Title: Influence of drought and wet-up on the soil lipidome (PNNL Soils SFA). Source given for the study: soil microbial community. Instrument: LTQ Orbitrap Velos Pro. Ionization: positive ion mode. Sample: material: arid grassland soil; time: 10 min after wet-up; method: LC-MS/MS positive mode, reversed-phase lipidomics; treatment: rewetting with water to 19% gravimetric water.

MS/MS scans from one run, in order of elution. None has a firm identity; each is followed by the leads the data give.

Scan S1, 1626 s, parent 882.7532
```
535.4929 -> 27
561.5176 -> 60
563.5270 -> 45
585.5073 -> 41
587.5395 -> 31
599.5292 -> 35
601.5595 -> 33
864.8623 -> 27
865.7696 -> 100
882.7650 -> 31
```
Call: Tentative composition C56H100NO6+.

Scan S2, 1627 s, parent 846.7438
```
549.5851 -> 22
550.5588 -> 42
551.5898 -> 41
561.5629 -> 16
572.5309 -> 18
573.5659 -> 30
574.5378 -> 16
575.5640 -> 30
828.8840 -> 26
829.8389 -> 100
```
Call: Tentative composition C53H98NO6+. The selected precursor is its M+2 isotope peak.

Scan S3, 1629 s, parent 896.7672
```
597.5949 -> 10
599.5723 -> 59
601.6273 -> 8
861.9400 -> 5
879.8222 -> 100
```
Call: Tentative composition C57H102NO6+. A better scan would help confirm this. Some main peaks are unassigned, so the spectrum may be mixed.

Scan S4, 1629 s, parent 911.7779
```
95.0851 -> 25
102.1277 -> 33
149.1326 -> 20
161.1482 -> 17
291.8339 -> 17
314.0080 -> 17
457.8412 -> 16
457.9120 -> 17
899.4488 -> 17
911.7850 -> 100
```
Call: Tentative composition C57H103N2O6+. Another ion of the same compound would help confirm this.

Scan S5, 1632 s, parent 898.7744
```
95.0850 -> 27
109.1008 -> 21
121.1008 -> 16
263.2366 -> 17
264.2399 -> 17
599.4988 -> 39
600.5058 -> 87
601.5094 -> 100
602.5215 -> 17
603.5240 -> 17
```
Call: Ion formula C57H102NO6+; adduct and structure open. The selected precursor is its M+2 isotope peak.

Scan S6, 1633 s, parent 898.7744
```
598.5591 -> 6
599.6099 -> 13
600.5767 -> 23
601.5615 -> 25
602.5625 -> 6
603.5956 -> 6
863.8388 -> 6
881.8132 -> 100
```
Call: Tentative composition C57H102NO6+. The selected precursor is its M+2 isotope peak.

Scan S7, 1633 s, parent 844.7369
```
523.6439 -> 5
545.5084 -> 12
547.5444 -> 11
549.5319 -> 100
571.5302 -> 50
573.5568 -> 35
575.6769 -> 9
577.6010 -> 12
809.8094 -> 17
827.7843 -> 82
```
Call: Tentative composition C53H98NO6+.

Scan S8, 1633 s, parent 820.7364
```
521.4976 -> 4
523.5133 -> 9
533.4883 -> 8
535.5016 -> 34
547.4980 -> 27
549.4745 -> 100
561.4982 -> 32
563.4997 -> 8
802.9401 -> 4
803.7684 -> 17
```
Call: Tentative composition C51H98NO6+.

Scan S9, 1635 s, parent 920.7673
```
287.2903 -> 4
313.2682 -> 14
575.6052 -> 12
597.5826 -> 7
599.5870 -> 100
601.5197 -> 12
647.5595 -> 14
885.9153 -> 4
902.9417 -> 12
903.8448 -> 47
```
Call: Tentative composition C59H102NO6+.

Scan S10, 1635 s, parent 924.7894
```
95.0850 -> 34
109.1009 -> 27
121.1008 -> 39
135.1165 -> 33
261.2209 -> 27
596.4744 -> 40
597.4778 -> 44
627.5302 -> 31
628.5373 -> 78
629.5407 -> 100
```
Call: Ion formula C59H104NO6+; adduct and structure open. The selected precursor is its M+2 isotope peak.

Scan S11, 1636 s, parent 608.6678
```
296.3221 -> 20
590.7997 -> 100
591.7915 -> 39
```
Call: Likely inorganic or metal-containing ion. A better scan would help confirm this.

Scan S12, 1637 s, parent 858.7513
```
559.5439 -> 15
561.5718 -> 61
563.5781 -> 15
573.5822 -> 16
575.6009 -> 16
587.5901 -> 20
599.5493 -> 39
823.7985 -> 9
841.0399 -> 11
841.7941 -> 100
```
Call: Tentative composition C54H100NO6+.

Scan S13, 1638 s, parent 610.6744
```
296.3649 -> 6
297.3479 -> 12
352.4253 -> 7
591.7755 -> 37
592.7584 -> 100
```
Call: Likely inorganic or metal-containing ion.

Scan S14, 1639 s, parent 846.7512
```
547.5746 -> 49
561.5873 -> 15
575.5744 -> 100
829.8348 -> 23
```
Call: C53H100NO6+; most likely C53H96O6 as [M+NH4]+. No structure assigned. Class: Glycerolipids. A better scan would help confirm this.
Fragment ions: 575.5744 C39H75O2+

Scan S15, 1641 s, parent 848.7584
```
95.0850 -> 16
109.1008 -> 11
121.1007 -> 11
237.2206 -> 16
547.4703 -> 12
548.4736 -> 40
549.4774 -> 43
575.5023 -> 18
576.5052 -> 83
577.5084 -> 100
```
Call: Tentative composition C53H100NO6+. The selected precursor is its M+2 isotope peak.

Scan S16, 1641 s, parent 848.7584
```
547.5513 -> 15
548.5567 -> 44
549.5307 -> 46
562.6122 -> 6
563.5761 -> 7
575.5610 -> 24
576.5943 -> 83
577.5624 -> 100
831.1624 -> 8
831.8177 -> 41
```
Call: Tentative composition C53H100NO6+. The selected precursor is its M+2 isotope peak.

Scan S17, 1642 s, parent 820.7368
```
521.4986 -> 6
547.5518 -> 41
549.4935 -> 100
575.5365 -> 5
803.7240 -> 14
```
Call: Tentative composition C51H98NO6+.

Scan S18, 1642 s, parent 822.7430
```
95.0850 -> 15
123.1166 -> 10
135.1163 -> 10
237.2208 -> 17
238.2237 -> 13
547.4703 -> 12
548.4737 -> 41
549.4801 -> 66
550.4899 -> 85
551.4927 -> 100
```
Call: Tentative composition C51H98NO6+. The selected precursor is its M+2 isotope peak.

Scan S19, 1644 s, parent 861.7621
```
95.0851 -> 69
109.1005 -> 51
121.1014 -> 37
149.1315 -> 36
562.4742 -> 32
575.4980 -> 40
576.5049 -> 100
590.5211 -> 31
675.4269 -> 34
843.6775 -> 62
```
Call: Tentative composition C53H101N2O6+. Another ion of the same compound would help confirm this.

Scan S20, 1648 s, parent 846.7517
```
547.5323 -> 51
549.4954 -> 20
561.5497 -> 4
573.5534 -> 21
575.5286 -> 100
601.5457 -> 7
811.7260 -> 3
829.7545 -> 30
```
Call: Tentative composition C53H100NO6+. Class: Glycerolipids.
Fragment ions: 575.5286 C37H69NO3+•

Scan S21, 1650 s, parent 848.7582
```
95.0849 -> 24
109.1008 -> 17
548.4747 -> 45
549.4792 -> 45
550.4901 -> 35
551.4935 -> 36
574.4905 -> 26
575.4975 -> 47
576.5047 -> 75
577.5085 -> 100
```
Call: Fragments with one fitting formula: 109.1008 C8H13+, 95.0849 C7H11+.

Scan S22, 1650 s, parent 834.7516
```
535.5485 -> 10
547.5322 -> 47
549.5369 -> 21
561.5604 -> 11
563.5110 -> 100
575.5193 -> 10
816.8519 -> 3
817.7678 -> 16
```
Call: Ion formula C52H100NO6+; adduct and structure open.

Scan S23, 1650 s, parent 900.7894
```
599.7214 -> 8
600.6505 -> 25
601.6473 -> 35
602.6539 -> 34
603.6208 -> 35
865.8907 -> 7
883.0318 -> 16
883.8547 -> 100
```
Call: Ion formula C57H104NO6+; adduct and structure open. The selected precursor is its M+2 isotope peak.

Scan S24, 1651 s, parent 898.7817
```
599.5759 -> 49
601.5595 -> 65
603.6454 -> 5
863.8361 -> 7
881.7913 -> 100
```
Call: Ion formula C57H104NO6+; adduct and structure open. Class: Glycerolipids. A better scan would help confirm this.
Fragment ions: 599.5759 C41H75O2+; 603.6454 C42H83O+

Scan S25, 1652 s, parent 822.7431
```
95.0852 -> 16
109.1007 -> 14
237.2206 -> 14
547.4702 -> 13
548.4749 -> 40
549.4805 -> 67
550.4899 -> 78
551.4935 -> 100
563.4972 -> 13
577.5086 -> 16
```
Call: Tentative composition C51H98NO6+. The selected precursor is its M+2 isotope peak.

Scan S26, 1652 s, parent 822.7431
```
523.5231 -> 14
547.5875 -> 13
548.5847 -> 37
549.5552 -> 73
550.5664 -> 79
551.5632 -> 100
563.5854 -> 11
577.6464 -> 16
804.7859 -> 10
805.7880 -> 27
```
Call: Ion formula C51H98NO6+; adduct and structure open. The selected precursor is its M+2 isotope peak.

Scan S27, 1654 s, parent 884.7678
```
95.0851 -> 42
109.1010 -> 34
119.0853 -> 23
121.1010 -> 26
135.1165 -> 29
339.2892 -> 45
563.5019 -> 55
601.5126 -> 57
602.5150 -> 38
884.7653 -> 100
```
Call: Ion formula C56H102NO6+; adduct and structure open. Class: Glycerolipids.
Fragment ions: 95.0851 C7H11+; 109.1010 C8H13+; 119.0853 C9H11+; 121.1010 C9H13+; 135.1165 C10H15+; 339.2892 C21H39O3+; 563.5019 C36H67O4+; 602.5150 C38H68NO4+; 884.7653 C56H102NO6+ precursor

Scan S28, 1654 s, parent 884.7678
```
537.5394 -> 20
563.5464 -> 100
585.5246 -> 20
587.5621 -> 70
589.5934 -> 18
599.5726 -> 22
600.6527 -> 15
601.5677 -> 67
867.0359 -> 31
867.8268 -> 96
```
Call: Ion formula C56H102NO6+; adduct and structure open.

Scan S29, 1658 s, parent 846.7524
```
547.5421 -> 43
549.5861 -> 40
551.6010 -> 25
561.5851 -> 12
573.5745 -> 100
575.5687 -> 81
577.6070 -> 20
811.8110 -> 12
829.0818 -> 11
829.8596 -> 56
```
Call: Tentative composition C53H100NO6+. A better scan would help confirm this.

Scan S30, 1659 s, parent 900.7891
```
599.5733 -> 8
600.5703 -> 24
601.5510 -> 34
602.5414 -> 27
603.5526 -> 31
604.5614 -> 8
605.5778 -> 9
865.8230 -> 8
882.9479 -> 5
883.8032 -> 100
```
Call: Tentative composition C57H104NO6+. The selected precursor is its M+2 isotope peak.

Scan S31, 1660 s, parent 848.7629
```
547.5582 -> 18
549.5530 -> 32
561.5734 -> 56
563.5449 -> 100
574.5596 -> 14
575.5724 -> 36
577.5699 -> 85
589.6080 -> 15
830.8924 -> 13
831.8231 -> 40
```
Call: Ion formula C53H102NO6+; adduct and structure open. A better scan would help confirm this.

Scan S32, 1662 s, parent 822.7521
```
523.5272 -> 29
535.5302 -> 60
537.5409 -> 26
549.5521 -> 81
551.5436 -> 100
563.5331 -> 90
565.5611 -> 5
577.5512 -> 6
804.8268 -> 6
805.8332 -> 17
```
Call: Tentative composition C51H100NO6+. A better scan would help confirm this.

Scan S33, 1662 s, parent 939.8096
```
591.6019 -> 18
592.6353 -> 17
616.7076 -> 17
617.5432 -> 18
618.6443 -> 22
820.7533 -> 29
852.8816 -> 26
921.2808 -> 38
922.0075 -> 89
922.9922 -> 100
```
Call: Ion formula C59H107N2O6+; adduct and structure open. Another ion of the same compound would help confirm this.

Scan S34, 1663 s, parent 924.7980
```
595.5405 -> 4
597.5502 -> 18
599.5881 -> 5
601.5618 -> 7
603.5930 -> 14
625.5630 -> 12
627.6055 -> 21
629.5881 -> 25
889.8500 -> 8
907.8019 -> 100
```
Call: Tentative composition C59H106NO6+.
